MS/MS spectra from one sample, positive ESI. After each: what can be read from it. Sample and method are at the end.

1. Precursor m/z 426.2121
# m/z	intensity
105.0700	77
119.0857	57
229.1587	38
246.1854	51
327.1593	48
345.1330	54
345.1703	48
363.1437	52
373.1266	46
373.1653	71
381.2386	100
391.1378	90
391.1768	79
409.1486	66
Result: Composition C21H32NO8+; not identified further. tR 5.2 min.
Peaks: 373.1653 = C21H25O6+ loss of 2 H2O + NH3 | 363.1437 = C19H23O7+ loss of C2H9NO | 345.1703 = C20H25O5+ loss of CH7NO3 | 345.1330 = C19H21O6+ loss of C2H11NO2 | 327.1593 = C20H23O4+ loss of CH9NO4 | 246.1854 = C16H24NO+ loss of C5H8O7 | 229.1587 = C16H21O+ loss of C5H11NO7 | 119.0857 = C9H11+ | 105.0700 = C8H9+

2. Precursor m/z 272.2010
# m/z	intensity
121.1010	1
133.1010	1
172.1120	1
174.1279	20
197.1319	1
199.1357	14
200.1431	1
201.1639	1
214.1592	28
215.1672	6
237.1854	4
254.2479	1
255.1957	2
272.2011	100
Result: Ion formula probably C18H26NO+. tR 9.7 min.
Peaks: 272.2011 = precursor | 215.1672 = C15H21N+• | 214.1592 = C15H20N+ loss of C3H6O | 199.1357 = C14H17N+• | 174.1279 = C12H16N+ loss of C6H10O

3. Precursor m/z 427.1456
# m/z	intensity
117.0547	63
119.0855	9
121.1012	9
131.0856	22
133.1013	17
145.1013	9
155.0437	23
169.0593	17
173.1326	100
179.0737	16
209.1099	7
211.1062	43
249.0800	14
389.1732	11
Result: Low-mass fragments fit 173.1326 C13H17+, 145.1013 C11H13+, 131.0856 C10H11+, 121.1012 C9H13+, 119.0855 C9H11+, 117.0547 C5H9O3+. tR 8.4 min.

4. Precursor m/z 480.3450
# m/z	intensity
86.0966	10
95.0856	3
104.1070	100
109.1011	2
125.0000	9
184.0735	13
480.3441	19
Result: Likely the lipid LPC O-16:1 (C24H50NO6P, [M+H]+). tR 10.0 min.
Peaks: 480.3441 = precursor | 184.0735 = C5H15NO4P+ | 125.0000 = C2H6O4P+ | 104.1070 = C5H14NO+ | 86.0966 = C5H12N+

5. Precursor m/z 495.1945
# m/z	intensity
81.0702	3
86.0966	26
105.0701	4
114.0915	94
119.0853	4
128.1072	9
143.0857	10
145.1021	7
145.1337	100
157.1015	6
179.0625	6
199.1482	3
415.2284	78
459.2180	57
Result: Losses from the precursor: HCl to 459.2180, HPO3 to 415.2284. Low-mass fragments fit 157.1015 C12H13+, 145.1337 C7H17N2O+, 143.0857 C11H11+, 128.1072 C7H14NO+, 114.0915 C6H12NO+, 86.0966 C5H12N+. Possible markers: 86.0966 (leucine or isoleucine immonium). tR 8.6 min.

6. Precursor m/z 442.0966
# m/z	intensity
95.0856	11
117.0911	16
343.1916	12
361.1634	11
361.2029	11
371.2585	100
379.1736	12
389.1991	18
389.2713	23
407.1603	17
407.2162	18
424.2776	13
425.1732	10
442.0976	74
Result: Low-mass fragments fit 117.0911 C6H13O2+, 95.0856 C7H11+. tR 7.0 min.

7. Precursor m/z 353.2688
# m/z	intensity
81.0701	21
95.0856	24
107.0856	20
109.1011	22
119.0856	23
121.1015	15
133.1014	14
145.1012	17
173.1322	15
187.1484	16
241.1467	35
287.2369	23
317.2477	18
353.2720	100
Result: Losses from the precursor: 2 H2O to 317.2477. Low-mass fragments fit 145.1012 C11H13+, 121.1015 C9H13+, 119.0856 C9H11+, 109.1011 C8H13+, 107.0856 C8H11+, 95.0856 C7H11+, 81.0701 C6H9+. tR 9.8 min.

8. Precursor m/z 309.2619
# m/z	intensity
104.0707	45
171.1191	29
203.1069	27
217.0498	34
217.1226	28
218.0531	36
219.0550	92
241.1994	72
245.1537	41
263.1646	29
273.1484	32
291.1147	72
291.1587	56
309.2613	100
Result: Ion formula probably C19H34NO2+. The selected precursor is its M+1 isotope peak. tR 6.6 min.

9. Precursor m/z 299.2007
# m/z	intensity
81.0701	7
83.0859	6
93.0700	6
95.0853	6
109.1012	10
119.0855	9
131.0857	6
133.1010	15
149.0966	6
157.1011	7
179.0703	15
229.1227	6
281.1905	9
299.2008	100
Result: Composition C20H27O2+; not identified further. tR 10.6 min.
Ranked candidates: CC(C=CC1=C(C)CC=CC1(C)C)=CC=CC(C)=CC(=O)O as [M+H]+, p=0.14 | hydroxyretinoate, CC(C=CC1=C(C)C(O)CCC1(C)C)=CC=CC(C)=CC(=O)O as [M+H-H2O]+, p=0.04 | 5,6-epoxyretinoate, CC(C=CC12OC1(C)CCCC2(C)C)=CC=CC(C)=CC(=O)O as [M+H-H2O]+, p=0.04 | something else, p=0.78
Peaks: 299.2008 = precursor | 281.1905 = C20H25O+ loss of H2O | 229.1227 = C15H17O2+ loss of C5H10 | 157.1011 = C12H13+ loss of C8H14O2 | 149.0966 = C10H13O+ loss of C10H14O | 131.0857 = C10H11+ loss of C10H16O2 | 119.0855 = C9H11+ loss of C11H16O2 | 109.1012 = C8H13+ loss of C12H14O2 | 95.0853 = C7H11+ | 93.0700 = C7H9+ | 83.0859 = C6H11+ | 81.0701 = C6H9+

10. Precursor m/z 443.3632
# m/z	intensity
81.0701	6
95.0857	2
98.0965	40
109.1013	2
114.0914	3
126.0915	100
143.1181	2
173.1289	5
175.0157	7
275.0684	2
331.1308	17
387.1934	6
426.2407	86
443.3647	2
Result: Ion formula probably C28H47N2O2+. tR 10.5 min.
Peaks: 443.3647 = precursor | 173.1289 = C8H17N2O2+ | 126.0915 = C7H12NO+ | 98.0965 = C6H12N+ | 81.0701 = C6H9+

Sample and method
Source given for the study: Ocean Environmental Samples
Instrument: Q Exactive
Study design: Environmental ocean samples from a plumes and blooms study were profiled by untargeted LC-MS on a Q Exactive. Domoic acid and related standards are included as reference compounds.
Method: Q Exactive LC-MS
Study: 220420 PlumesBlooms EnvMetabOrbi
Keywords: Ocean
MassIVE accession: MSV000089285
